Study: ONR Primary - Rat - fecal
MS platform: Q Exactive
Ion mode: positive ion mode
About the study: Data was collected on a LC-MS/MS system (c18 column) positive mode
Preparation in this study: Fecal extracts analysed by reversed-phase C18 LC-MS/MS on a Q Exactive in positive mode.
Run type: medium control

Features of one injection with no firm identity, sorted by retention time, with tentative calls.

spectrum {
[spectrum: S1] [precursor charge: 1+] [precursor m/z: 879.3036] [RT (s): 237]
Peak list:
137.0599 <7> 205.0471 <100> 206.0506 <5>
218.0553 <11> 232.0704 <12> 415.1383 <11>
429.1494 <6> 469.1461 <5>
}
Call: Ion formula probably C43H52NaO18+.
Assigned peaks: 137.0599 C8H9O2+; 205.0471 C9H10NaO4+; 218.0553 C10H11NaO4+•; 232.0704 C11H13NaO4+•; 415.1383 C22H23O8+; 429.1494 C30H21O3+; 469.1461 C23H26NaO9+

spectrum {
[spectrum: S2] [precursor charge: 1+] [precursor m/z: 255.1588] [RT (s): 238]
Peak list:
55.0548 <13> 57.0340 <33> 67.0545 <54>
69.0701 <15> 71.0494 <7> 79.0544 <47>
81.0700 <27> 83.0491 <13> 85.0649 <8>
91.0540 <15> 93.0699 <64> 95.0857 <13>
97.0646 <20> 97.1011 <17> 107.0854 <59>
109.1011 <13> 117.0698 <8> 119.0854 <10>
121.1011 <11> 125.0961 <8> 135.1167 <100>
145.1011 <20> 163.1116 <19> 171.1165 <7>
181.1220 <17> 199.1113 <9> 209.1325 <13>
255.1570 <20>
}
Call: C14H23O4+; most likely C14H22O4 as [M+H]+. No structure assigned.
Assigned peaks: 55.0548 C4H7+; 57.0340 C3H5O+; 67.0545 C5H7+; 69.0701 C5H9+; 71.0494 C4H7O+; 79.0544 C6H7+; 81.0700 C6H9+; 83.0491 C5H7O+; 85.0649 C5H9O+; 91.0540 C7H7+; 93.0699 C7H9+; 95.0857 C7H11+; 97.0646 C6H9O+; 97.1011 C7H13+; 107.0854 C8H11+; 109.1011 C8H13+; 117.0698 C9H9+; 119.0854 C9H11+; 121.1011 C9H13+; 125.0961 C8H13O+; 135.1167 C10H15+; 145.1011 C11H13+; 163.1116 C11H15O+ (C3H8O3 lost); 171.1165 C13H15+ (CH8O4 lost); 181.1220 C11H17O2+ (C3H6O2 lost); 255.1570 precursor

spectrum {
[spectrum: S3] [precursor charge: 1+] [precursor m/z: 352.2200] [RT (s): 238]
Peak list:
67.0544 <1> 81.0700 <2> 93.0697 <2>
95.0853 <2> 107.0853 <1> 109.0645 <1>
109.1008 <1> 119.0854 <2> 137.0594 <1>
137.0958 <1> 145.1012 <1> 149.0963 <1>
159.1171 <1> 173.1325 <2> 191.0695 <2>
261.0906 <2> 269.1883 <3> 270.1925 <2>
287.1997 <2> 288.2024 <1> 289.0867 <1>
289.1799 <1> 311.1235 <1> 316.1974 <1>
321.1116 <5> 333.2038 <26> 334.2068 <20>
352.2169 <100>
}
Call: Low-mass fragments fit 137.0958 C9H13O+, 119.0854 C9H11+, 107.0853 C8H11+, 95.0853 C7H11+, 93.0697 C7H9+, 81.0700 C6H9+.

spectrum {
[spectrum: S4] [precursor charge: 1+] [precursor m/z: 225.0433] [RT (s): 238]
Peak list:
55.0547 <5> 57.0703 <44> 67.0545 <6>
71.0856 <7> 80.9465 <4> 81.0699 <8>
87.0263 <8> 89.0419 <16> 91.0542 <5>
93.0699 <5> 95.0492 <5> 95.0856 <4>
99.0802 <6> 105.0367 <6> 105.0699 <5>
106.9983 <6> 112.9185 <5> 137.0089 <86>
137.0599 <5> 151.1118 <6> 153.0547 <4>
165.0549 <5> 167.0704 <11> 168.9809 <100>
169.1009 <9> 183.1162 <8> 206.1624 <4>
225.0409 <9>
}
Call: Ion formula probably C8H17OS3+.
Assigned peaks: 55.0547 C4H7+; 57.0703 C4H9+; 67.0545 C5H7+; 71.0856 C5H11+; 80.9465 HOS2+; 81.0699 C6H9+; 87.0263 C4H7S+; 89.0419 C4H9S+; 91.0542 C7H7+; 93.0699 C7H9+; 95.0492 C6H7O+; 95.0856 C7H11+; 99.0802 C6H11O+; 105.0367 C4H9OS+; 105.0699 C8H9+; 106.9983 C3H7S2+; 137.0089 C4H9OS2+ (C4H8S lost); 168.9809 C4H9OS3+ (C4H8 lost); 225.0409 precursor
Structure candidates for C8H16OS3 [M+H]+, most likely first: 0.08 CC1(C)CS(=O)CC(C)(C)SS1 (in silico); 0.05 Foetisulfide A, CCC(C)SSCC=C[S+](C)[O-]; 0.04 CC1(C)CS(=O)C(C)(C)CSS1 (in silico); 0.03 CC1(C)CSSCC(C)(C)S1=O (in silico); 0.80 not listed

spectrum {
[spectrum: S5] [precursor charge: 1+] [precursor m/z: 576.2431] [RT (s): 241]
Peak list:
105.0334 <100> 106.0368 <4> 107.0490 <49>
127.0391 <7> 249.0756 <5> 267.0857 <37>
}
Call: Ion formula probably C29H38NO11+.
Assigned peaks: 105.0334 C7H5O+; 107.0490 C7H7O+; 127.0391 C6H7O3+; 249.0756 C13H13O5+; 267.0857 C13H15O6+

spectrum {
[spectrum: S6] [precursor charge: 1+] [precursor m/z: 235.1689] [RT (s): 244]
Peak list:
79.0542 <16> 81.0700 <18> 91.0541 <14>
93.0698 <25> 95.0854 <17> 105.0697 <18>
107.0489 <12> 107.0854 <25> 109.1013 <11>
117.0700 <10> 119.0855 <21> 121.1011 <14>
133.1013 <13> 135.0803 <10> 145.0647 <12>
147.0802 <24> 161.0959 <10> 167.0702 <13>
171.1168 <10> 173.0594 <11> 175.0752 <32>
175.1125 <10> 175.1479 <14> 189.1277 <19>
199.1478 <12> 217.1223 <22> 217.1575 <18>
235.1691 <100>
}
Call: Composition C15H23O2+; not identified further.
Assigned peaks: 79.0542 C6H7+; 81.0700 C6H9+; 91.0541 C7H7+; 93.0698 C7H9+; 95.0854 C7H11+; 105.0697 C8H9+; 107.0489 C7H7O+; 107.0854 C8H11+; 109.1013 C8H13+; 117.0700 C9H9+; 119.0855 C9H11+; 121.1011 C9H13+; 133.1013 C10H13+; 135.0803 C9H11O+; 147.0802 C10H11O+ (C5H12O lost); 161.0959 C11H13O+ (C4H10O lost); 171.1168 C13H15+ (C2H8O2 lost); 175.1125 C12H15O+ (C3H8O lost); 175.1479 C13H19+ (C2H4O2 lost); 189.1277 C13H17O+ (C2H6O lost); 199.1478 C15H19+ (2 H2O lost); 235.1691 precursor

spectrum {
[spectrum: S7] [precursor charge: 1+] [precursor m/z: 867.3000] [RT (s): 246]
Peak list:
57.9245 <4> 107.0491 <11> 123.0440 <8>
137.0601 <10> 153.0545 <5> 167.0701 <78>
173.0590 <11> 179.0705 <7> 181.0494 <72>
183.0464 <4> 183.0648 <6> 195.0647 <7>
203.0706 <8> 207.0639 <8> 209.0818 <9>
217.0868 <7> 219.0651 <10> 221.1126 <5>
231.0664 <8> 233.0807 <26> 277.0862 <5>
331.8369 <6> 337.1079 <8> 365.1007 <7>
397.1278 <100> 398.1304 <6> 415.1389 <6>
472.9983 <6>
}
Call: Low-mass fragments fit 153.0545 C8H9O3+, 137.0601 C8H9O2+, 123.0440 C7H7O2+, 107.0491 C7H7O+.

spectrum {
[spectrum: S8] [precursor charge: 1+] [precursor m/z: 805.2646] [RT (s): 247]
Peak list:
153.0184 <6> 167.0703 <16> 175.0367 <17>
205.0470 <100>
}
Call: C40H46NaO16+; most likely C40H46O16 as [M+Na]+. No structure assigned. This ion alone may not settle the call.
Assigned peaks: 153.0184 C7H5O4+; 167.0703 C9H11O3+; 175.0367 C8H8NaO3+; 205.0470 C9H10NaO4+

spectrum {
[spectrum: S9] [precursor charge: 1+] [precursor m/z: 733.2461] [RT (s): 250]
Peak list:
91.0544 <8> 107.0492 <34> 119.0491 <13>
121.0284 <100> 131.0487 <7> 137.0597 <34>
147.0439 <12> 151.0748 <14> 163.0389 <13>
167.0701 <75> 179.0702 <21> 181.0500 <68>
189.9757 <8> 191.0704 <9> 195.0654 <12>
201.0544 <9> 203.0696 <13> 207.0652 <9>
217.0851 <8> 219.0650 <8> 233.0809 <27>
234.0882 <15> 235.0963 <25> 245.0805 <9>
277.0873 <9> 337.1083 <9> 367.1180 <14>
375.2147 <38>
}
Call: Low-mass fragments fit 137.0597 C8H9O2+, 107.0492 C7H7O+, 91.0544 C7H7+.

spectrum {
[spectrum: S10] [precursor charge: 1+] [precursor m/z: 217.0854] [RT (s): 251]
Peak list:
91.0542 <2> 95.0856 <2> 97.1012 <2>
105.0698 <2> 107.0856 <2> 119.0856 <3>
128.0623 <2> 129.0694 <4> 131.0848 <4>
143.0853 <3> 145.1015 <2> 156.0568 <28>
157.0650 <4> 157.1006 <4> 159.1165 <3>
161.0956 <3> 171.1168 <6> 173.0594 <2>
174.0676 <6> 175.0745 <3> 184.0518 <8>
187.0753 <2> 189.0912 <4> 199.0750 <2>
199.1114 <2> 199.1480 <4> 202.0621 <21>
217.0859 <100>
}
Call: Composition C13H13O3+; not identified further. This scan alone may not settle the call.
Assigned peaks: 91.0542 C7H7+; 105.0698 C8H9+; 119.0856 C9H11+ (C4H2O3 lost); 129.0694 C10H9+ (C3H4O3 lost); 131.0848 C10H11+ (C3H2O3 lost); 143.0853 C11H11+ (C2H2O3 lost); 145.1015 C11H13+ (C2O3 lost); 156.0568 C11H8O+•; 157.0650 C11H9O+ (C2H4O2 lost); 161.0956 C11H13O+ (C2O2 lost); 173.0594 C11H9O2+ (C2H4O lost); 174.0676 C11H10O2+•; 175.0745 C11H11O2+ (C2H2O lost); 184.0518 C12H8O2+•; 187.0753 C12H11O2+ (CH2O lost); 189.0912 C12H13O2+ (CO lost); 199.0750 C13H11O2+ (H2O lost); 202.0621 C12H10O3+•; 217.0859 precursor

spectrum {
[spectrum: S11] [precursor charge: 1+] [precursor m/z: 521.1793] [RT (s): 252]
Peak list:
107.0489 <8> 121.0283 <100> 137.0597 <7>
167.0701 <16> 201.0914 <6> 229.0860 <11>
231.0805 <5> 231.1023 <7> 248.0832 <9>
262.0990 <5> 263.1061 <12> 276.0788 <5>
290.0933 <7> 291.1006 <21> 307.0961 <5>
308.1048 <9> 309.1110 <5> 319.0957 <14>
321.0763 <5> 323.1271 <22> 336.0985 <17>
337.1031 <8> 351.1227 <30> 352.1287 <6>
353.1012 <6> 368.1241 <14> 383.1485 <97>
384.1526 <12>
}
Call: C29H29O9+; most likely C29H28O9 as [M+H]+. No structure assigned.
Assigned peaks: 107.0489 C7H7O+; 121.0283 C7H5O2+; 137.0597 C8H9O2+; 167.0701 C9H11O3+; 201.0914 C13H13O2+; 229.0860 C14H13O3+; 231.0805 C17H11O+; 231.1023 C14H15O3+; 263.1061 C18H15O2+; 291.1006 C19H15O3+; 307.0961 C19H15O4+; 319.0957 C20H15O4+; 321.0763 C19H13O5+; 323.1271 C20H19O4+; 336.0985 C20H16O5+•; 351.1227 C21H19O5+; 353.1012 C20H17O6+; 368.1241 C21H20O6+•; 383.1485 C22H23O6+

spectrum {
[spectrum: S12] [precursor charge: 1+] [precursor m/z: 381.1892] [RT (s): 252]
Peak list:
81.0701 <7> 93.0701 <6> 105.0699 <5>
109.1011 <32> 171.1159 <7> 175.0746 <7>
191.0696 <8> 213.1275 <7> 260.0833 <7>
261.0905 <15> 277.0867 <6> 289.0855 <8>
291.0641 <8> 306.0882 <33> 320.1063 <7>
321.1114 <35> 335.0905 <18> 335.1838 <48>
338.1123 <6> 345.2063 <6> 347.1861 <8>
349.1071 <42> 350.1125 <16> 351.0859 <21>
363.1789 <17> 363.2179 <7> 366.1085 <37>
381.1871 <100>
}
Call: Precursor loses H2O to 363.1789, CH2O2 to 335.1838. Low-mass fragments fit 109.1011 C8H13+, 105.0699 C8H9+, 93.0701 C7H9+, 81.0701 C6H9+.

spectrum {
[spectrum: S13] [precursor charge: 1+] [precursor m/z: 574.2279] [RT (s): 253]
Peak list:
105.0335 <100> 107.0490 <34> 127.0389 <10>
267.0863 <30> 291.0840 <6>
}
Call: C29H36NO11+; most likely C29H32O11 as [M+NH4]+. No structure assigned.
Assigned peaks: 105.0335 C7H5O+; 107.0490 C7H7O+; 127.0389 C6H7O3+; 267.0863 C13H15O6+

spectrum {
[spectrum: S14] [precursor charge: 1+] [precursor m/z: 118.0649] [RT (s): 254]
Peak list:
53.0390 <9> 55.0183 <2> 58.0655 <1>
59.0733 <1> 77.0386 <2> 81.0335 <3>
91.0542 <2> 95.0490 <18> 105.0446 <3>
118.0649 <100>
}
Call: Ion formula probably C8H8N+.

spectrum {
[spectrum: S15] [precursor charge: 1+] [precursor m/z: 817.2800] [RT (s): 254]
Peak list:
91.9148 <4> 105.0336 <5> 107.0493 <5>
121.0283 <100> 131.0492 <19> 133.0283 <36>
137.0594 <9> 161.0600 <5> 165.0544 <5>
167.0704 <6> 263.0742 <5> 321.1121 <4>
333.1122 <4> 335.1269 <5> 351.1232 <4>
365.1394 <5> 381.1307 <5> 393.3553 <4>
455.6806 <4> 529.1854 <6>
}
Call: Low-mass fragments fit 167.0704 C9H11O3+, 107.0493 C7H7O+.
